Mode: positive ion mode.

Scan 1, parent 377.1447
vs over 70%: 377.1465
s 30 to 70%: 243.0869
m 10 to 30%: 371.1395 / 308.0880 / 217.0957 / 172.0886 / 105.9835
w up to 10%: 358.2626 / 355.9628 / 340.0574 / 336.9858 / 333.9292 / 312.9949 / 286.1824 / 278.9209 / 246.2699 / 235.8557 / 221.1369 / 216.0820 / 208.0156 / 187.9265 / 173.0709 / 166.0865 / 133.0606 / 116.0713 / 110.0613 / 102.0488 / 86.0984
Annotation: Tentatively Riboflavin, Cc1cc2nc3c(=O)[nH]c(=O)nc-3n(CC(O)C(O)C(O)CO)c2cc1C or a related isomer (C17H20N4O6, [M+H]+). A better scan would help confirm this. Confidence 0.69. Retention time: 3.9 min.
Chance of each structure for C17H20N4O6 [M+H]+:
Riboflavin, Cc1cc2nc3c(=O)[nH]c(=O)nc-3n(CC(O)C(O)C(O)CO)c2cc1C 0.46
Cc1cc2nc(-c3nnco3)c(=O)n(CC(O)C(O)C(O)CO)c2cc1C 0.06
Cc1cc2nc3[nH]c(=O)n(CC(O)C(O)C(O)CO)c(=O)c3nc2cc1C 0.06
Cc1cccc2c1nc1c(=O)n(C)c(=O)nc-1n2CC(O)C(O)C(O)CO 0.03
other 0.39
Peaks:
377.1465 precursor
308.0880 C13H14N3O6+ loss of C4H7N
243.0869 C11H15O6+
216.0820 C16H10N+
173.0709 C10H9N2O+
172.0886 C12H12O+•
166.0865 C9H12NO2+
133.0606 C4H9N2O3+
116.0713 C5H10NO2+
110.0613 C6H8NO+

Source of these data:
Source: Mus musculus
Mass spectrometer: Bruker impact HD (Q-TOF)
Study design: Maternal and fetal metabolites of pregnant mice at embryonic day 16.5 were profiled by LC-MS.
Time: embryonic day 16.5
Title: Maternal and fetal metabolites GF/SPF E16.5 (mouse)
